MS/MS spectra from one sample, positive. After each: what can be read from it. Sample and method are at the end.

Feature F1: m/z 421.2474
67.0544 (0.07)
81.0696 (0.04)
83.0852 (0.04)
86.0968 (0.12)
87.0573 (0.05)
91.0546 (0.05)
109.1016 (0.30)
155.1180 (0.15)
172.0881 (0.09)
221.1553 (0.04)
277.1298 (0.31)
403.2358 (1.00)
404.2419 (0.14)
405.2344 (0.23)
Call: Low-mass fragments fit 109.1016 C8H13+, 91.0546 C7H7+, 86.0968 C5H12N+, 67.0544 C5H7+. tR 8.0 min.

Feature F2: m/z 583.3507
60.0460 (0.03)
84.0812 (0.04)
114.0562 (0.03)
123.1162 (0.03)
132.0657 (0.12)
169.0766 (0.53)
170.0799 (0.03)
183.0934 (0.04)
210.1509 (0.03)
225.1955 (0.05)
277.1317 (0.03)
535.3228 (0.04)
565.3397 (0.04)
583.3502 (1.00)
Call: Low-mass fragments fit 132.0657 C5H10NO3+, 114.0562 C5H8NO2+, 84.0812 C5H10N+. tR 8.0 min.

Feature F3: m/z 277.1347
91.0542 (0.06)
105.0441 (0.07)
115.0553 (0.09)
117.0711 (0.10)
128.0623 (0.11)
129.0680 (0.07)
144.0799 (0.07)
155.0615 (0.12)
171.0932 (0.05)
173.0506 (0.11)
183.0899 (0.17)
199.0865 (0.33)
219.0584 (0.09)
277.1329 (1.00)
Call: Tentative composition C18H17N2O+. A better scan would help confirm this. (p = 0.60). tR 8.0 min.
Peak formulas, by exact mass: 91.0542: C7H7+ | 115.0553: C9H7+ | 117.0711: C9H9+ | 128.0623: C10H8+• | 155.0615: C10H7N2+ | 171.0932: C11H11N2+ | 199.0865: C12H11N2O+ loss of C6H6 | 277.1329: C18H17N2O+ (precursor)

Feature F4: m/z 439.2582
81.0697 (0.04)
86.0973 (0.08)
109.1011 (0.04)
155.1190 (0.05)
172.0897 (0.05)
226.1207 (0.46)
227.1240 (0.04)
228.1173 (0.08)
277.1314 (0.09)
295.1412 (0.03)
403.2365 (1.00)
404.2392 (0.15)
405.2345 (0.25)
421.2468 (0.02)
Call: Neutral losses: 2 H2O to 403.2365. Low-mass fragments fit 155.1190 C8H15N2O+, 86.0973 C5H12N+. tR 8.0 min.

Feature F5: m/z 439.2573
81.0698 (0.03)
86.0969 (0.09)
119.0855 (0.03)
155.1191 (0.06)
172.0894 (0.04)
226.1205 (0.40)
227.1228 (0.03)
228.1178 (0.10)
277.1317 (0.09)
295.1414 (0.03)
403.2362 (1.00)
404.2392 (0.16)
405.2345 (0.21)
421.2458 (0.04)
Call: Neutral losses: 2 H2O to 403.2362. Low-mass fragments fit 155.1191 C8H15N2O+, 86.0969 C5H12N+. tR 8.0 min.

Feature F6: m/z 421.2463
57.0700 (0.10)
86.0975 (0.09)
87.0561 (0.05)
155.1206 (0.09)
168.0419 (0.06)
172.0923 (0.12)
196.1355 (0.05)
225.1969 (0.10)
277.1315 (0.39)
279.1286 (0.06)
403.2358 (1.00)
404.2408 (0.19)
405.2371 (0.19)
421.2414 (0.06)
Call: Neutral losses: H2O to 403.2358. Low-mass fragments fit 86.0975 C5H12N+, 57.0700 C4H9+. tR 8.0 min.

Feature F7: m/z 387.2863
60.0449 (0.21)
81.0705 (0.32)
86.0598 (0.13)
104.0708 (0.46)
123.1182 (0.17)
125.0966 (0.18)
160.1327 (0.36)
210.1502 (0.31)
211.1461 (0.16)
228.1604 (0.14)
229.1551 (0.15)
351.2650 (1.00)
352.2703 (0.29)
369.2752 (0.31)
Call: Tentative composition C20H39N2O5+. Another ion of the same compound would help confirm this. (p = 0.84). tR 8.1 min.
Peak formulas, by exact mass: 60.0449: C2H6NO+ | 81.0705: C6H9+ | 86.0598: C4H8NO+ | 104.0708: C4H10NO2+ | 123.1182: C9H15+ | 125.0966: C8H13O+ | 210.1502: C12H20NO2+ | 211.1461: C11H19N2O2+ | 228.1604: C12H22NO3+ | 229.1551: C11H21N2O3+ | 351.2650: C20H35N2O3+ loss of 2 H2O | 369.2752: C20H37N2O4+ loss of H2O

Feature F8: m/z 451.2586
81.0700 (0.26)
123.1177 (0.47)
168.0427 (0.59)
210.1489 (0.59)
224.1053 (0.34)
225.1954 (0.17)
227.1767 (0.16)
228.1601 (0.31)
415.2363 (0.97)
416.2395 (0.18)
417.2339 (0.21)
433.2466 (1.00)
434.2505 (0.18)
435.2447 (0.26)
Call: Low-mass fragments fit 123.1177 C9H15+, 81.0700 C6H9+. tR 8.1 min.

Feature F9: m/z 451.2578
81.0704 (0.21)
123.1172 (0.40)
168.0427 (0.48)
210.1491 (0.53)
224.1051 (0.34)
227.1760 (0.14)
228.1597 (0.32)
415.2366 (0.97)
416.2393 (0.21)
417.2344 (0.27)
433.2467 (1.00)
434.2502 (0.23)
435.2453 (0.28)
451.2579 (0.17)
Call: Neutral losses: 2 H2O to 415.2366. Low-mass fragments fit 123.1172 C9H15+, 81.0704 C6H9+. tR 8.1 min.

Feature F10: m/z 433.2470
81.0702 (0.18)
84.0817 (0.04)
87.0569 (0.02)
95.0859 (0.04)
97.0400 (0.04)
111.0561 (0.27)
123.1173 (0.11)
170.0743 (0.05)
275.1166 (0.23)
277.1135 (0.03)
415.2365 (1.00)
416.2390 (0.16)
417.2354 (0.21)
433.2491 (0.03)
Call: Neutral losses: H2O to 415.2365. Low-mass fragments fit 123.1173 C9H15+, 111.0561 C5H7N2O+, 81.0702 C6H9+. Candidate ion formulas, none certain: C25H34N2NaO3+, score 0.11. tR 8.1 min.

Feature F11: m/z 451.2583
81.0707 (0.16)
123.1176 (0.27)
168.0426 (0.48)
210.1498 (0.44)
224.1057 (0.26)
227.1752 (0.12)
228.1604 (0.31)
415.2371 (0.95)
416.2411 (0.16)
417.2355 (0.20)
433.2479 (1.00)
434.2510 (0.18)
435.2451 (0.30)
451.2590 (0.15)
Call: Neutral losses: H2O to 433.2479, 2 H2O to 415.2371. Low-mass fragments fit 123.1176 C9H15+, 81.0707 C6H9+. tR 8.1 min.

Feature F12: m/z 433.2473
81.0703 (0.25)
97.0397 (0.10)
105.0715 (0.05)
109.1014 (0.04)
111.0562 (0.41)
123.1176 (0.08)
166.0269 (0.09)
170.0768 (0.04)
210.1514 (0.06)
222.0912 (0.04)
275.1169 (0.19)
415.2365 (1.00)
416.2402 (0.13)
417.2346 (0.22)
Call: Neutral losses: H2O to 415.2365. Low-mass fragments fit 123.1176 C9H15+, 111.0562 C5H7N2O+, 97.0397 C4H5N2O+, 81.0703 C6H9+. Candidate ion formulas, none certain: C22H38KN2O4+, score 0.38. tR 8.1 min.

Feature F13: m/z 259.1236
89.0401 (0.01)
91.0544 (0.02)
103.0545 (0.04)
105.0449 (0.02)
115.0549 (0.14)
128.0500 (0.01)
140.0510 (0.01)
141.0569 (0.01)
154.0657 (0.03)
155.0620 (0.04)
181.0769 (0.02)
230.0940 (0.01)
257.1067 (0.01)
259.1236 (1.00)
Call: C18H15N2+; most likely C18H14N2 as [M+H]+. No structure assigned. (p = 0.86). tR 8.2 min.
Peak formulas, by exact mass: 91.0544: C7H7+ | 103.0545: C8H7+ | 105.0449: C6H5N2+ | 115.0549: C9H7+ | 128.0500: C9H6N+ | 140.0510: C10H6N+ | 154.0657: C11H8N+ | 155.0620: C10H7N2+ | 181.0769: C12H9N2+ loss of C6H6 | 259.1236: C18H15N2+ (precursor)

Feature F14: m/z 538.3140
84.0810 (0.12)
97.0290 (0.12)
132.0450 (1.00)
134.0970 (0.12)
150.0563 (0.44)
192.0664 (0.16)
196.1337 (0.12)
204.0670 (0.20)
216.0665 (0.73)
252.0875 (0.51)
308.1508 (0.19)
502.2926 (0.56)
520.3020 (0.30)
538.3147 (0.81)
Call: Neutral losses: 2 H2O to 502.2926. Low-mass fragments fit 134.0970 C9H12N+, 84.0810 C5H10N+. Candidate ion formulas, none certain: C27H44N3O8+, score 0.46. tR 8.2 min.

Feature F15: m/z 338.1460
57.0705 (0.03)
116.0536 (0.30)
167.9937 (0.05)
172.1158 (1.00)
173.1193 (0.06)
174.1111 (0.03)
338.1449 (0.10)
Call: Candidate ion formulas, none certain: C14H28NO4S2+, score 0.21. tR 8.3 min.

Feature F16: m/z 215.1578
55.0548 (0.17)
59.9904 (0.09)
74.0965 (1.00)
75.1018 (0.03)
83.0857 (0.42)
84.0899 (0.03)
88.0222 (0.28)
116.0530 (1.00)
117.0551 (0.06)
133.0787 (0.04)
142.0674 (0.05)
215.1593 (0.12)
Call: [M+H]+ of C11H22N2S, probably 3-cyclohexyl-1,1-diethylthiourea, CCN(CC)C(=S)NC1CCCCC1. Likely class: Thioureas. (p = 0.76). tR 8.4 min.
Chance of each structure for C11H22N2S [M+H]+: 76% 3-cyclohexyl-1,1-diethylthiourea, CCN(CC)C(=S)NC1CCCCC1 | 24% something else
Peak formulas, by exact mass: 55.0548: C4H7+ | 59.9904: CH2NS+ | 74.0965: C4H12N+ | 83.0857: C6H11+ | 88.0222: C3H6NS+ | 116.0530: C5H10NS+ loss of C6H13N | 215.1593: C11H23N2S+ (precursor)

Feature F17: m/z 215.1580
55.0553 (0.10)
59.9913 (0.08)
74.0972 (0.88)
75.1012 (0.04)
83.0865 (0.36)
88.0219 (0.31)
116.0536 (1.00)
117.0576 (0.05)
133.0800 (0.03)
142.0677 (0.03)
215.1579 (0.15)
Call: [M+H]+ of C11H22N2S, probably 3-cyclohexyl-1,1-diethylthiourea, CCN(CC)C(=S)NC1CCCCC1. Likely class: Thioureas. (p = 0.76). tR 8.4 min.
Chance of each structure for C11H22N2S [M+H]+: 76% 3-cyclohexyl-1,1-diethylthiourea, CCN(CC)C(=S)NC1CCCCC1 | 24% something else
Peak formulas, by exact mass: 55.0553: C4H7+ | 59.9913: CH2NS+ | 74.0972: C4H12N+ | 83.0865: C6H11+ | 88.0219: C3H6NS+ | 116.0536: C5H10NS+ loss of C6H13N | 215.1579: C11H23N2S+ (precursor)

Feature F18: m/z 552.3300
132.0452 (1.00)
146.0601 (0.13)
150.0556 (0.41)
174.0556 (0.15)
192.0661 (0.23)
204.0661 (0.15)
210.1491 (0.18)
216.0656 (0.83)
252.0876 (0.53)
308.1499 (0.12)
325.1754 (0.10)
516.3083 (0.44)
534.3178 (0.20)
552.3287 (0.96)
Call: Tentative composition C31H47NNaO6+. Another ion of the same compound would help confirm this. (p = 0.67). tR 8.5 min.
Peak formulas, by exact mass: 132.0452: C8H6NO+ | 146.0601: C9H8NO+ | 150.0556: C8H8NO2+ | 174.0556: C10H8NO2+ | 192.0661: C10H10NO3+ | 204.0661: C11H10NO3+ | 210.1491: C12H20NO2+ | 216.0656: C12H10NO3+ | 252.0876: C12H14NO5+ | 552.3287: C31H47NNaO6+ (precursor)

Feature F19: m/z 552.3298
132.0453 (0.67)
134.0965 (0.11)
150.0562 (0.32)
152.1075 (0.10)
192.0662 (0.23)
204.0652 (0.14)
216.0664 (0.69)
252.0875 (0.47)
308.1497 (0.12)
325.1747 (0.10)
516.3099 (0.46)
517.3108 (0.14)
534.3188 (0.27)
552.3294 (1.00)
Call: Tentative composition C31H47NNaO6+. Another ion of the same compound would help confirm this. (p = 0.62). tR 8.5 min.
Peak formulas, by exact mass: 132.0453: C8H6NO+ | 134.0965: C9H12N+ | 150.0562: C8H8NO2+ | 152.1075: C9H14NO+ | 192.0662: C10H10NO3+ | 204.0652: C9H11NNaO3+ | 216.0664: C12H10NO3+ | 252.0875: C12H14NO5+ | 534.3188: C31H45NNaO5+ loss of H2O | 552.3294: C31H47NNaO6+ (precursor)

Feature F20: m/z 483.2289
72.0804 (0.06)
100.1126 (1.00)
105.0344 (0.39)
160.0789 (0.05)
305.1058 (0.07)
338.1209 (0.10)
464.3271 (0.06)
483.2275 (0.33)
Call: Low-mass fragments fit 100.1126 C6H14N+, 72.0804 C4H10N+. Candidate ion formulas, none certain: C30H31N2O4+, score 0.50. tR 8.5 min.

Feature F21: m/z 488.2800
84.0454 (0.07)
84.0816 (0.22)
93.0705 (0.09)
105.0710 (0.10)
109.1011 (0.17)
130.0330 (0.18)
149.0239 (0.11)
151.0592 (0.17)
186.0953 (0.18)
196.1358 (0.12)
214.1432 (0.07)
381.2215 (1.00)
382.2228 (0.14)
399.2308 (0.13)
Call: Low-mass fragments fit 109.1011 C8H13+, 105.0710 C8H9+, 93.0705 C7H9+, 84.0816 C5H10N+, 84.0454 C4H6NO+. tR 8.6 min.

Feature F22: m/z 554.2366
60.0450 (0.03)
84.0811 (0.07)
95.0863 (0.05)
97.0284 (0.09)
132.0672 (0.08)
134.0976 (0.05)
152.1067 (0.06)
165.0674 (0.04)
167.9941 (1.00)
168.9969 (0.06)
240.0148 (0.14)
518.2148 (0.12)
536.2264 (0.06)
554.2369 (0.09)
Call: Neutral losses: 2 H2O to 518.2148. Low-mass fragments fit 95.0863 C7H11+, 84.0811 C5H10N+. tR 8.6 min.

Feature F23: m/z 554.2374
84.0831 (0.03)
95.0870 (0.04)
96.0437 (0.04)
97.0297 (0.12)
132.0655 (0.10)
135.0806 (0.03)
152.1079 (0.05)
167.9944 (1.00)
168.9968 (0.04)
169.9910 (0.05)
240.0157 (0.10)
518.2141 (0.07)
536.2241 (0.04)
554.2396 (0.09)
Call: Low-mass fragments fit 152.1079 C9H14NO+, 132.0655 C5H10NO3+, 97.0297 C5H5O2+. tR 8.6 min.

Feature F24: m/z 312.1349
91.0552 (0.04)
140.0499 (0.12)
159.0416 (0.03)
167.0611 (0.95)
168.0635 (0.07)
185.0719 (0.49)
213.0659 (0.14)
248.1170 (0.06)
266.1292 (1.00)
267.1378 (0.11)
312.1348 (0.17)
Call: Tentatively CC(C)C(NC(=O)c1cc2c(cn1)[nH]c1ccccc12)C(=O)O (C17H17N3O3, [M+H]+). (p = 0.57). tR 8.6 min.
Chance of each structure for C17H17N3O3 [M+H]+: 57% CC(C)C(NC(=O)c1cc2c(cn1)[nH]c1ccccc12)C(=O)O | 5% CC(C)C(NC(=O)c1nccc2c1[nH]c1ccccc12)C(=O)O (in silico) | 38% something else
Peak formulas, by exact mass: 140.0499: C10H6N+ | 167.0611: C11H7N2+ | 185.0719: C11H9N2O+ | 213.0659: C12H9N2O2+ loss of C5H9NO | 266.1292: C16H16N3O+ loss of CH2O2 | 267.1378: C16H17N3O+• | 312.1348: C17H18N3O3+ (precursor)

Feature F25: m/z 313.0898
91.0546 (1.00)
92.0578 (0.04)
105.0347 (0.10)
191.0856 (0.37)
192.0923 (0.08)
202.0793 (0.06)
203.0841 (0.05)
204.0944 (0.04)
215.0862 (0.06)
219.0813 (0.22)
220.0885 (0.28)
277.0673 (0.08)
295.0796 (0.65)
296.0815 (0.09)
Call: C18H17O3S+; most likely C18H16O3S as [M+H]+. No structure assigned. (p = 0.87). tR 8.6 min.
Peak formulas, by exact mass: 91.0546: C7H7+ | 105.0347: C7H5O+ | 191.0856: C15H11+ | 215.0862: C17H11+ loss of CH6O3S | 219.0813: C16H11O+ loss of C2H6O2S | 220.0885: C16H12O+• | 295.0796: C18H15O2S+ loss of H2O

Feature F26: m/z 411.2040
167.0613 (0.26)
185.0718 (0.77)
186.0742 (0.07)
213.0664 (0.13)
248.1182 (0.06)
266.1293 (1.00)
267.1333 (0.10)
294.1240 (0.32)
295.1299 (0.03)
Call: Likely CC(C)C(NC(=O)C(NC(=O)c1cc2c(cn1)[nH]c1ccccc12)C(C)C)C(=O)O or a close isomer (C22H26N4O4, [M+H]+). Likely class: Carboxylic acids and derivatives. (p = 0.74). tR 8.7 min.
Chance of each structure for C22H26N4O4 [M+H]+: 74% CC(C)C(NC(=O)C(NC(=O)c1cc2c(cn1)[nH]c1ccccc12)C(C)C)C(=O)O | 26% something else
Peak formulas, by exact mass: 167.0613: C11H7N2+ | 185.0718: C11H9N2O+ | 213.0664: C12H9N2O2+ | 248.1182: C16H14N3+ | 266.1293: C16H16N3O+ | 294.1240: C17H16N3O2+

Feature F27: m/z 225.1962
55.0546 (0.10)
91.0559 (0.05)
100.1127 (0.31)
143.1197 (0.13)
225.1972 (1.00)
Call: Tentatively Dicyclohexylurea, O=C(NC1CCCCC1)NC1CCCCC1 (C13H24N2O, [M+H]+). Likely class: Organic carbonic acids and derivatives. (p = 0.68). tR 8.7 min.
Chance of each structure for C13H24N2O [M+H]+: 68% Dicyclohexylurea, O=C(NC1CCCCC1)NC1CCCCC1 | 6% 1-(2-cyclobutylethyl)-3-cyclohexylurea, O=C(NCCC1CCC1)NC1CCCCC1 | 4% 1-cyclohexyl-3-(3-cyclopropylpropyl)urea, O=C(NCCCC1CC1)NC1CCCCC1 | 22% something else
Peak formulas, by exact mass: 55.0546: C4H7+ | 100.1127: C6H14N+ | 225.1972: C13H25N2O+ (precursor)

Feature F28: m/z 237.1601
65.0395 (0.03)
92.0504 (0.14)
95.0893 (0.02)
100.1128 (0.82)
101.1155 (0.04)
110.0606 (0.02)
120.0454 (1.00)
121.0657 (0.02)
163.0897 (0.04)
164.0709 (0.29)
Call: [M+H]+ of C13H20N2O2, probably Procaine, CCN(CC)CCOC(=O)c1ccc(N)cc1. Likely class: Benzene and substituted derivatives. (p = 0.89). tR 8.8 min.
Chance of each structure for C13H20N2O2 [M+H]+: 89% Procaine, CCN(CC)CCOC(=O)c1ccc(N)cc1 | 4% Metabutethamine, CC(C)CNCCOC(=O)c1cccc(N)c1 | 7% something else
Peak formulas, by exact mass: 92.0504: C6H6N+ | 100.1128: C6H14N+ | 120.0454: C7H6NO+ | 164.0709: C9H10NO2+ loss of C4H11N

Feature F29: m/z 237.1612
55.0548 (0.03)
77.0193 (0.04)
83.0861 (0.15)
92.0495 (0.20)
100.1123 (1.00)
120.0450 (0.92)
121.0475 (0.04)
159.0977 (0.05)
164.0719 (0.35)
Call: [M+H]+ of C13H20N2O2, probably Procaine, CCN(CC)CCOC(=O)c1ccc(N)cc1. Likely class: Benzene and substituted derivatives. (p = 0.88). tR 8.8 min.
Chance of each structure for C13H20N2O2 [M+H]+: 88% Procaine, CCN(CC)CCOC(=O)c1ccc(N)cc1 | 4% Metabutethamine, CC(C)CNCCOC(=O)c1cccc(N)c1 | 8% something else
Peak formulas, by exact mass: 83.0861: C6H11+ | 92.0495: C6H6N+ | 100.1123: C6H14N+ | 120.0450: C7H6NO+ | 164.0719: C9H10NO2+ loss of C4H11N

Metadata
Source: Streptomyces sp. BRA-346
Acquired on: ESI-qQTOF Impact II
Run details: treatment: no elicitor (control); medium: A1 medium
Title: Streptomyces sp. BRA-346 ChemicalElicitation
